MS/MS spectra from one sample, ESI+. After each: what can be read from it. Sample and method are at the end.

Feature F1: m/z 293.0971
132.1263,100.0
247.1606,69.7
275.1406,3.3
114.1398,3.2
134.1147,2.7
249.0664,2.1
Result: Tentative composition C10H17N2O8+. This ion alone may not settle the call. Retention time: 3.7 min.

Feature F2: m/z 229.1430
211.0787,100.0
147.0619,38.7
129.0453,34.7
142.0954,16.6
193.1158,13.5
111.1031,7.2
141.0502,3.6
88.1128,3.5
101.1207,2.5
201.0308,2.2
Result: Ion formula C12H21O4+; adduct and structure open. A better scan would help confirm this. Some main peaks are unassigned, so the spectrum may be mixed. Retention time: 3.7 min.

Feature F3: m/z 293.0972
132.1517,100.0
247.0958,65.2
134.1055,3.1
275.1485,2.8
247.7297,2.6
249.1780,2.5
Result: Tentative composition C10H17N2O8+. This ion alone may not settle the call. Some main peaks are unassigned, so the spectrum may be mixed. Retention time: 3.8 min.

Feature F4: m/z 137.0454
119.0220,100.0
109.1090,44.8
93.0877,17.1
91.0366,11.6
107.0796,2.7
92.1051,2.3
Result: Tentative composition C5H5N4O+. A better scan would help confirm this. Some main peaks are unassigned, so the spectrum may be mixed. Retention time: 3.8 min.

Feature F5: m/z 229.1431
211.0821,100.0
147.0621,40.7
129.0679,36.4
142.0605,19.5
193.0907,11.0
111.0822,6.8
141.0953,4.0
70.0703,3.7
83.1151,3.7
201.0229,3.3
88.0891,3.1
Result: Ion formula C12H21O4+; adduct and structure open. A better scan would help confirm this. Some main peaks are unassigned, so the spectrum may be mixed. Retention time: 3.8 min.

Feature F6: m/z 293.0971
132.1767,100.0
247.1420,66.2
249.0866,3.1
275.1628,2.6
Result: Tentative composition C10H17N2O8+. This ion alone may not settle the call. Some main peaks are unassigned, so the spectrum may be mixed. Retention time: 3.8 min.

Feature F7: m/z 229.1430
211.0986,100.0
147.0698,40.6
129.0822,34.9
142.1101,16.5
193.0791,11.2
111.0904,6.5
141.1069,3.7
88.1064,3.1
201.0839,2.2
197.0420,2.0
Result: Ion formula C12H21O4+; adduct and structure open. A better scan would help confirm this. Some main peaks are unassigned, so the spectrum may be mixed. Retention time: 3.8 min.

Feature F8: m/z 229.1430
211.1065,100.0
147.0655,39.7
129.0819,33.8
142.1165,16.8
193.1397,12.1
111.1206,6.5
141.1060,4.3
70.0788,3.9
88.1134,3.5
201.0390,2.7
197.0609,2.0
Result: Tentative composition C12H21O4+. A better scan would help confirm this. Some main peaks are unassigned, so the spectrum may be mixed. Retention time: 3.8 min.

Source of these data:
Organism: Homo sapiens
Acquired on: LTQ Orbitrap Velos (Thermo Scientific)
Material: maternal plasma
Project: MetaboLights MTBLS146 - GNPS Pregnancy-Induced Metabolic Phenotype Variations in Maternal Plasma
